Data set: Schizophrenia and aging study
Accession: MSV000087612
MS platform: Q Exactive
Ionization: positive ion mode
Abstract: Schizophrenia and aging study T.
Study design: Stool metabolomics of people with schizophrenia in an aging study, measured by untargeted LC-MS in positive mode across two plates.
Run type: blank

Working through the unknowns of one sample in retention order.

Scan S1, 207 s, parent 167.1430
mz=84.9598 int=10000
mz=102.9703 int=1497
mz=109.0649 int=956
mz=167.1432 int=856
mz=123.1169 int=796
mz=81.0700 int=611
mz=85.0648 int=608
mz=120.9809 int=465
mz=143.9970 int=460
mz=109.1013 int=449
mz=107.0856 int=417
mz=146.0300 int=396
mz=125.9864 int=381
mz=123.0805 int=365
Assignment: Ion formula C11H19O+; adduct and structure open. Some main peaks are unassigned, so the spectrum may be mixed.

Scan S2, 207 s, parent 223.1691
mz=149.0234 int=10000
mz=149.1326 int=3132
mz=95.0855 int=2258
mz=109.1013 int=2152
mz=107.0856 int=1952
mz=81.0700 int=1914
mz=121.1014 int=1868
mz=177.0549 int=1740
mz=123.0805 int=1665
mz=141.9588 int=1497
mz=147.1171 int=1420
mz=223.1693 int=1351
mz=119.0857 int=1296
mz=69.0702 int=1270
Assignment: Ion formula C14H23O2+; adduct and structure open.
Assigned peaks: m/z 69.0702 C5H9+ loss of C9H14O2; m/z 81.0700 C6H9+ loss of C8H14O2; m/z 95.0855 C7H11+ loss of C7H12O2; m/z 107.0856 C8H11+ loss of C6H12O2; m/z 109.1013 C8H13+ loss of C6H10O2; m/z 119.0857 C9H11+ loss of C5H12O2; m/z 147.1171 C11H15+ loss of C3H8O2; m/z 149.1326 C11H17+ loss of C3H6O2; m/z 223.1693 precursor

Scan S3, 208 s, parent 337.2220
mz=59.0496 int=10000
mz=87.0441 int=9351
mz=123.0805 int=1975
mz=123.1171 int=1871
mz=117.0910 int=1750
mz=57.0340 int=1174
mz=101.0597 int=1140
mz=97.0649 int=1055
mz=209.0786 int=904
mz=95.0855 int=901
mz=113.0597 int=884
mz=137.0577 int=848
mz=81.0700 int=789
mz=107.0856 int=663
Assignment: Tentative composition C16H33O7+. Another ion of the same compound would help confirm this.
Assigned peaks: m/z 57.0340 C3H5O+; m/z 59.0496 C3H7O+; m/z 81.0700 C6H9+; m/z 87.0441 C4H7O2+; m/z 95.0855 C7H11+; m/z 97.0649 C6H9O+; m/z 101.0597 C5H9O2+; m/z 107.0856 C8H11+; m/z 113.0597 C6H9O2+; m/z 117.0910 C6H13O2+

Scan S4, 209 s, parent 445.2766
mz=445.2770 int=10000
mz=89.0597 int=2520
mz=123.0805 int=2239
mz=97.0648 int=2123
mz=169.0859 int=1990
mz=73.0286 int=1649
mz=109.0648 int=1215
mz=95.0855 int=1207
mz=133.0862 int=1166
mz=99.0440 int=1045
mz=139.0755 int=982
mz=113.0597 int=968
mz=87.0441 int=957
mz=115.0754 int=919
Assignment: Low-mass fragments fit 139.0755 C8H11O2+, 133.0862 C6H13O3+, 115.0754 C6H11O2+, 113.0597 C6H9O2+, 109.0648 C7H9O+, 99.0440 C5H7O2+, 97.0648 C6H9O+, 95.0855 C7H11+, 89.0597 C4H9O2+, 87.0441 C4H7O2+, 73.0286 C3H5O2+. No formula scored well. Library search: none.

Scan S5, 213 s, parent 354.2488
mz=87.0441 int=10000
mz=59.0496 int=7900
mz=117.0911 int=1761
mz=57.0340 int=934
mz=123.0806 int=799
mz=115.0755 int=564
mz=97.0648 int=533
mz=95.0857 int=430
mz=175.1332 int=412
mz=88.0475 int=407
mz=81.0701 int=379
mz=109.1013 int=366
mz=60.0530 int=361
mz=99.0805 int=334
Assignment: Tentative composition C16H36NO7+.
Assigned peaks: m/z 57.0340 C3H5O+; m/z 59.0496 C3H7O+; m/z 87.0441 C4H7O2+; m/z 95.0857 C7H11+; m/z 97.0648 C6H9O+; m/z 115.0755 C6H11O2+; m/z 117.0911 C6H13O2+; m/z 175.1332 C9H19O3+ loss of C7H17NO4

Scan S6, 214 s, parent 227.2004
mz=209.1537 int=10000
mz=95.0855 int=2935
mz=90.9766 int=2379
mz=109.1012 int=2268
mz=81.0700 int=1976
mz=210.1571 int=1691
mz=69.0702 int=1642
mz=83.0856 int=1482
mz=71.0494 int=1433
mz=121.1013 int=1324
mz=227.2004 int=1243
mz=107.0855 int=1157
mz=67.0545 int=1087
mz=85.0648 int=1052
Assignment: Ion C14H27O2+, likely [M+H]+ of C14H26O2; structure open.
Assigned peaks: m/z 67.0545 C5H7+ loss of C9H20O2; m/z 69.0702 C5H9+ loss of C9H18O2; m/z 71.0494 C4H7O+ loss of C10H20O; m/z 81.0700 C6H9+ loss of C8H18O2; m/z 83.0856 C6H11+ loss of C8H16O2; m/z 85.0648 C5H9O+ loss of C9H18O; m/z 95.0855 C7H11+ loss of C7H16O2; m/z 107.0855 C8H11+ loss of C6H16O2; m/z 109.1012 C8H13+ loss of C6H14O2; m/z 227.2004 precursor

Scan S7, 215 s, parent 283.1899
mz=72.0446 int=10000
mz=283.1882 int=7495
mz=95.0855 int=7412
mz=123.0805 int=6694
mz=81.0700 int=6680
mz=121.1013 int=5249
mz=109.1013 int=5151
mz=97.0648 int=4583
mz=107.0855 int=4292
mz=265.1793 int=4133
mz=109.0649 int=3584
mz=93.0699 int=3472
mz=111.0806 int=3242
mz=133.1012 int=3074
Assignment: Neutral losses: H2O to 265.1793. Low-mass fragments fit 133.1012 C10H13+, 111.0806 C7H11O+, 109.1013 C8H13+, 109.0649 C7H9O+, 107.0855 C8H11+, 97.0648 C6H9O+, 95.0855 C7H11+, 93.0699 C7H9+, 81.0700 C6H9+, 72.0446 C3H6NO+. No formula scored well. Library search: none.

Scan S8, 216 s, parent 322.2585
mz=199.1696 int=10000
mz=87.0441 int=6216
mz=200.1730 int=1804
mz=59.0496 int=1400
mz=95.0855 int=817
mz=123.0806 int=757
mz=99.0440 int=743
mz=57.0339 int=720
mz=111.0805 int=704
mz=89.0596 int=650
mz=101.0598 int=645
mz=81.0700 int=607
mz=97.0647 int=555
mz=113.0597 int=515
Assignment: Ion formula C16H36NO5+; adduct and structure open. Some main peaks are unassigned, so the spectrum may be mixed.

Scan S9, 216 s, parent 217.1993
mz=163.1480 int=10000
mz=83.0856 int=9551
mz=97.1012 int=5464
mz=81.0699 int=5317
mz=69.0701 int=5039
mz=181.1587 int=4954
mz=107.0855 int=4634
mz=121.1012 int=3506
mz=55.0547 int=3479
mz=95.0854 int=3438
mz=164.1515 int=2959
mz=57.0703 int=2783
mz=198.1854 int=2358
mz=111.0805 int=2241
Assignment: Ion formula C12H26NO2+; adduct and structure open. The selected precursor is its M+1 isotope peak.

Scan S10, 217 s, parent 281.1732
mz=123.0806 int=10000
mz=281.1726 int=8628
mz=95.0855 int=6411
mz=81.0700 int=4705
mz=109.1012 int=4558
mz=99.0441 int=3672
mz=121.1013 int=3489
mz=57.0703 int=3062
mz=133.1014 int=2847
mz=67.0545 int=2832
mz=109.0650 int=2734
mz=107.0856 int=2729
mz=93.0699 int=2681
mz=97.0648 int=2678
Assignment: Ranked ion formulas (unconfirmed): C10H26N4O3P+ (100% of fragment height). The first would be C10H25N4O3P as [M+H]+. If C10H26N4O3P+: fragment formulas: 109.1012 C8H13+, 107.0856 C8H11+, 95.0855 C7H11+, 93.0699 C7H9+, 81.0700 C6H9+, 67.0545 C5H7+, 57.0703 C4H9+. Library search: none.

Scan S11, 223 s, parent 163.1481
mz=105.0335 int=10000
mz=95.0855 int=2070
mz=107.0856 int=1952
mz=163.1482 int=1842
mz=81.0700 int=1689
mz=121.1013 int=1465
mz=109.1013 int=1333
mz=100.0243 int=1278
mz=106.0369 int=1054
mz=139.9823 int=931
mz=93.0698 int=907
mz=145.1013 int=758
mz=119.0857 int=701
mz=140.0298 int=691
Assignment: Ion formula C12H19+; adduct and structure open. Possibly formed in the source.

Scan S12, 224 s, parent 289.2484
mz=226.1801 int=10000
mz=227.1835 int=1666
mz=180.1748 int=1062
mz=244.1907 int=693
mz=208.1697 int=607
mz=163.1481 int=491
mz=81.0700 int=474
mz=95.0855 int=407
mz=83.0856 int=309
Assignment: Tentative composition C15H33N2O3+.
Assigned peaks: m/z 81.0700 C6H9+; m/z 95.0855 C7H11+ loss of C8H22N2O3; m/z 163.1481 C12H19+ loss of C3H14N2O3; m/z 180.1748 C12H22N+ loss of C3H11NO3; m/z 208.1697 C13H22NO+ loss of C2H11NO2; m/z 226.1801 C13H24NO2+ loss of C2H9NO; m/z 244.1907 C13H26NO3+ loss of C2H7N

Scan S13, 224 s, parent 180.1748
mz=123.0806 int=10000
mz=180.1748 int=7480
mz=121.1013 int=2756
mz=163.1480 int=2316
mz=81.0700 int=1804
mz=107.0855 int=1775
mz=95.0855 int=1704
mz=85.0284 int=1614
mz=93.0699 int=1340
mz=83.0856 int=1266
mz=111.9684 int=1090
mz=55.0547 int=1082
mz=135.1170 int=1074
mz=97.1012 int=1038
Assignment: Ion formula C12H22N+; adduct and structure open.
Assigned peaks: m/z 55.0547 C4H7+ loss of C8H15N; m/z 81.0700 C6H9+ loss of C6H13N; m/z 83.0856 C6H11+ loss of C6H11N; m/z 93.0699 C7H9+ loss of C5H13N; m/z 95.0855 C7H11+ loss of C5H11N; m/z 97.1012 C7H13+ loss of C5H9N; m/z 107.0855 C8H11+ loss of C4H11N; m/z 135.1170 C10H15+ loss of C2H7N; m/z 163.1480 C12H19+ loss of NH3; m/z 180.1748 precursor

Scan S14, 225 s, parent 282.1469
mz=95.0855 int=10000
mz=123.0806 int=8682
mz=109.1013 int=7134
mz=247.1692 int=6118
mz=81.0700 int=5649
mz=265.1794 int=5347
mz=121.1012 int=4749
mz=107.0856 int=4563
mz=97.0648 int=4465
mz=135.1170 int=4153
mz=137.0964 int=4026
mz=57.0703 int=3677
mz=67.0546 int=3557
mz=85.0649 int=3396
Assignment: Low-mass fragments fit 137.0964 C9H13O+, 135.1170 C10H15+, 109.1013 C8H13+, 107.0856 C8H11+, 97.0648 C6H9O+, 95.0855 C7H11+, 85.0649 C5H9O+, 81.0700 C6H9+, 67.0546 C5H7+, 57.0703 C4H9+. No formula scored well. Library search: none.

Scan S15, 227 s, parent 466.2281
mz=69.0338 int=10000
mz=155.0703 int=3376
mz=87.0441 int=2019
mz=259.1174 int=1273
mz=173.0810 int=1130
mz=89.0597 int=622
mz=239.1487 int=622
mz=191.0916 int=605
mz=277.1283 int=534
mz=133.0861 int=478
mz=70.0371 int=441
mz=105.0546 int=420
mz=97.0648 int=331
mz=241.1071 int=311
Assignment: Tentatively CC(O)CC(=O)OC(C)CC(=O)OC(C)CC(=O)OC(C)CC(=O)OC(C)CC(=O)O (C20H32O11, [M+NH4]+). Class: Carboxylic acids and derivatives.
Assigned peaks: m/z 69.0338 C4H5O+; m/z 87.0441 C4H7O2+; m/z 89.0597 C4H9O2+; m/z 105.0546 C4H9O3+; m/z 133.0861 C6H13O3+; m/z 155.0703 C8H11O3+; m/z 173.0810 C8H13O4+; m/z 191.0916 C8H15O5+; m/z 239.1487 C10H23O6+; m/z 259.1174 C12H19O6+; m/z 277.1283 C12H21O7+ loss of C8H15NO4
Ranked candidates for C20H32O11 [M+NH4]+: CC(O)CC(=O)OC(C)CC(=O)OC(C)CC(=O)OC(C)CC(=O)OC(C)CC(=O)O: 66%; other: 34%

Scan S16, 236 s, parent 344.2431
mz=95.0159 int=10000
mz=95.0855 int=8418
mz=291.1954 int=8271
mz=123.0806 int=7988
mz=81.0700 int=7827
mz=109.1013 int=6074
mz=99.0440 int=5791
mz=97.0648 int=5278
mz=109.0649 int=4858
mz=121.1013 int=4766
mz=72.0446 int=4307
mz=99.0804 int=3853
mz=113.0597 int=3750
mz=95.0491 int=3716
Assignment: Tentative composition C18H34NO5+.
Assigned peaks: m/z 72.0446 C3H6NO+; m/z 81.0700 C6H9+; m/z 95.0491 C6H7O+; m/z 95.0855 C7H11+; m/z 97.0648 C6H9O+; m/z 99.0440 C5H7O2+; m/z 99.0804 C6H11O+; m/z 109.0649 C7H9O+; m/z 109.1013 C8H13+; m/z 113.0597 C6H9O2+; m/z 291.1954 C18H27O3+ loss of 2 H2O + NH3

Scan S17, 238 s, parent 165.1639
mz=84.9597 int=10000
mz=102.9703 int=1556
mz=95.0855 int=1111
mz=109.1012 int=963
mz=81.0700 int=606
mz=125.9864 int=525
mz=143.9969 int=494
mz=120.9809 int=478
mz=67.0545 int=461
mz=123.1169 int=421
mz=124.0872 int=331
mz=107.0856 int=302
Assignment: Tentative composition C12H21+. Some main peaks are unassigned, so the spectrum may be mixed.

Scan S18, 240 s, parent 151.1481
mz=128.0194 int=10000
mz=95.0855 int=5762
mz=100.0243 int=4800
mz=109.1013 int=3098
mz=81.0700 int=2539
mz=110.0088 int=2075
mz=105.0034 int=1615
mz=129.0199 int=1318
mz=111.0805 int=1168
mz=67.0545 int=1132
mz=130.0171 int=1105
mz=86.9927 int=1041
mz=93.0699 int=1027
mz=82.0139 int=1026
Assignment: Ion formula C11H19+; adduct and structure open. Some main peaks are unassigned, so the spectrum may be mixed.

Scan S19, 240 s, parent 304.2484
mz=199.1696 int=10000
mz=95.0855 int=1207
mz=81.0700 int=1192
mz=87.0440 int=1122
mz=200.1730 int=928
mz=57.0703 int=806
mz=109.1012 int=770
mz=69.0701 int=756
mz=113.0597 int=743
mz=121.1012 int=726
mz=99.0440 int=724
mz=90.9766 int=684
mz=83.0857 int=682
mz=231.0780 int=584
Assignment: Ion C16H34NO4+, likely [M+NH4]+ of C16H30O4; structure open.
Assigned peaks: m/z 57.0703 C4H9+; m/z 69.0701 C5H9+; m/z 81.0700 C6H9+; m/z 83.0857 C6H11+; m/z 87.0440 C4H7O2+; m/z 95.0855 C7H11+; m/z 99.0440 C5H7O2+; m/z 109.1012 C8H13+ loss of C8H21NO4; m/z 113.0597 C6H9O2+ loss of C10H25NO2; m/z 199.1696 C12H23O2+ loss of C4H11NO2

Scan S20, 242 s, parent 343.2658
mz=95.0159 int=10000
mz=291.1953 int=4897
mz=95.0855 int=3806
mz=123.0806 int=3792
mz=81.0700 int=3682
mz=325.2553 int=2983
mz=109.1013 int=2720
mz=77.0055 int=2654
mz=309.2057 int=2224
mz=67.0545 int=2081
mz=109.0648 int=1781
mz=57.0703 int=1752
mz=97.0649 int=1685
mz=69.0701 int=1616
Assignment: Neutral losses: H2O to 325.2553. Low-mass fragments fit 109.1013 C8H13+, 109.0648 C7H9O+, 97.0649 C6H9O+, 95.0855 C7H11+, 81.0700 C6H9+, 69.0701 C5H9+, 67.0545 C5H7+, 57.0703 C4H9+. No formula scored well. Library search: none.

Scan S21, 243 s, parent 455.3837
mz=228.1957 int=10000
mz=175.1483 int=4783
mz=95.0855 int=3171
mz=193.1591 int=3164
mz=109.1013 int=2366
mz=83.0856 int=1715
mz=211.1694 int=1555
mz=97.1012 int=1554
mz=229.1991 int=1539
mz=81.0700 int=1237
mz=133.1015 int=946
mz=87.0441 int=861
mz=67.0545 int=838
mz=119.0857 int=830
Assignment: Tentative composition C26H51N2O4+.
Assigned peaks: m/z 67.0545 C5H7+; m/z 81.0700 C6H9+; m/z 83.0856 C6H11+; m/z 87.0441 C4H7O2+; m/z 95.0855 C7H11+; m/z 97.1012 C7H13+; m/z 109.1013 C8H13+; m/z 119.0857 C9H11+; m/z 133.1015 C10H13+; m/z 175.1483 C13H19+; m/z 193.1591 C13H21O+; m/z 211.1694 C13H23O2+; m/z 228.1957 C13H26NO2+

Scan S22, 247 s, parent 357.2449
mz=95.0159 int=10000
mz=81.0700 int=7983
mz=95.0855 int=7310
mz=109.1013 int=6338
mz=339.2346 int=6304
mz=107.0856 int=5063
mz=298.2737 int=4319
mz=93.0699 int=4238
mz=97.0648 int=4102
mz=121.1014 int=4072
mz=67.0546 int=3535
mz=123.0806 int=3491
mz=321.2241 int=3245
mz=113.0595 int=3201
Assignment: Neutral losses: H2O to 339.2346, 2 H2O to 321.2241. Low-mass fragments fit 113.0595 C6H9O2+, 109.1013 C8H13+, 107.0856 C8H11+, 97.0648 C6H9O+, 95.0855 C7H11+, 93.0699 C7H9+, 81.0700 C6H9+, 67.0546 C5H7+. Ranked ion formulas (unconfirmed): C20H37O3S+ (91% of fragment height). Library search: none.

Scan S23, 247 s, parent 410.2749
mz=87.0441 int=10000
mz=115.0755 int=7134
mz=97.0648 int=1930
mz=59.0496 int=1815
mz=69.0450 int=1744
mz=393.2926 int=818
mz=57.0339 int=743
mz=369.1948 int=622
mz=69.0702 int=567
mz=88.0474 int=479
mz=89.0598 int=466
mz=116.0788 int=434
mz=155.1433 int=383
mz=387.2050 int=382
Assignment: Tentative composition C19H40NO8+.
Assigned peaks: m/z 57.0339 C3H5O+; m/z 59.0496 C3H7O+; m/z 69.0702 C5H9+; m/z 87.0441 C4H7O2+; m/z 89.0598 C4H9O2+; m/z 97.0648 C6H9O+; m/z 115.0755 C6H11O2+

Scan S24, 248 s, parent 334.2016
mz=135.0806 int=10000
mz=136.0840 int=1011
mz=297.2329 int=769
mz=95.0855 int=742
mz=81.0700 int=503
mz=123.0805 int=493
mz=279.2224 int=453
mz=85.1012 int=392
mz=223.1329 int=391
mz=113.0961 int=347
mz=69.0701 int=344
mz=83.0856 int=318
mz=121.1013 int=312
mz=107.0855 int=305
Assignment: Tentative composition C19H28NO4+.
Assigned peaks: m/z 81.0700 C6H9+; m/z 95.0855 C7H11+; m/z 135.0806 C9H11O+ loss of C10H17NO3

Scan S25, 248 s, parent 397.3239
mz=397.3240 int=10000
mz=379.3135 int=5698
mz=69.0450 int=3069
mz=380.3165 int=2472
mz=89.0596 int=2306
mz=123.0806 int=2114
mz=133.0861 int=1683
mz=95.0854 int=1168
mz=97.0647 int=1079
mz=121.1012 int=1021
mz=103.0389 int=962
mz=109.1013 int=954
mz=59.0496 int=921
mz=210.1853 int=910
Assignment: Neutral losses: H2O to 379.3135. Low-mass fragments fit 133.0861 C6H13O3+, 109.1013 C8H13+, 103.0389 C4H7O3+, 97.0647 C6H9O+, 95.0854 C7H11+, 89.0596 C4H9O2+, 69.0450 C3H5N2+, 59.0496 C3H7O+. No formula scored well. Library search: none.

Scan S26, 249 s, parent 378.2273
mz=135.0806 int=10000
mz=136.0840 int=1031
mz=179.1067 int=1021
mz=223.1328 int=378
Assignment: [M+NH4]+ of C21H28O5, probably CC(C)(c1ccc(OCCO)cc1)c1ccc(OCCOCCO)cc1. Class: Benzene and substituted derivatives.
Assigned peaks: m/z 135.0806 C9H11O+; m/z 179.1067 C11H15O2+ from *C(C)(C)c1ccc(OCCO)cc1
Ranked candidates for C21H28O5 [M+NH4]+: CC(C)(c1ccc(OCCO)cc1)c1ccc(OCCOCCO)cc1: 77%; other: 23%

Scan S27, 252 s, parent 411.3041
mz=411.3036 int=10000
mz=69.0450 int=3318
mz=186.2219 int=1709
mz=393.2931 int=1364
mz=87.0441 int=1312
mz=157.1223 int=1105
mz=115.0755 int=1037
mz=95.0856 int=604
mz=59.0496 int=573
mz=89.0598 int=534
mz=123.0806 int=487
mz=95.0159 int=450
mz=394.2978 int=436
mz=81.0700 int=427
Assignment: Neutral losses: H2O to 393.2931. Ranked ion formulas (unconfirmed): C23H43N2O2S+ (93% of fragment height). The first would be C23H42N2O2S as [M+H]+. If C23H43N2O2S+: peaks explained: 393.2931 C23H41N2OS+, 186.2219 C12H28N+, 157.1223 C9H17O2+, 115.0755 C6H11O2+, 95.0856 C7H11+, 95.0159 C2H7O2S+, 87.0441 C4H7O2+, 81.0700 C6H9+, 69.0450 C3H5N2+, 59.0496 C3H7O+. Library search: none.

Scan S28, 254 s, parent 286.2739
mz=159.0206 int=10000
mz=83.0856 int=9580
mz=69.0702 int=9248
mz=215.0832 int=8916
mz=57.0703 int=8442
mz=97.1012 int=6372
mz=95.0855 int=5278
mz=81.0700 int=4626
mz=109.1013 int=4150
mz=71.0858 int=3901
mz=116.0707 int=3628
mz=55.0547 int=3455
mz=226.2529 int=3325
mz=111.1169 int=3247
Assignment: Ion formula C17H36NO2+; adduct and structure open.
Assigned peaks: m/z 55.0547 C4H7+; m/z 57.0703 C4H9+; m/z 69.0702 C5H9+; m/z 71.0858 C5H11+; m/z 81.0700 C6H9+; m/z 83.0856 C6H11+; m/z 95.0855 C7H11+ loss of C10H25NO2; m/z 97.1012 C7H13+ loss of C10H23NO2; m/z 109.1013 C8H13+ loss of C9H23NO2; m/z 111.1169 C8H15+ loss of C9H21NO2; m/z 226.2529 C15H32N+ loss of C2H4O2

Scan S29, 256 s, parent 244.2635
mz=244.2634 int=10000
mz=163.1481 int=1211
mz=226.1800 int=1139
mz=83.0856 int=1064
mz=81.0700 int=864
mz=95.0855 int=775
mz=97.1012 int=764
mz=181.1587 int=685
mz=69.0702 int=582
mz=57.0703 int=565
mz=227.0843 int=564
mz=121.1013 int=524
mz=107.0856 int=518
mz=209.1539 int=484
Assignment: Tentative composition C15H34NO+. A better scan would help confirm this.
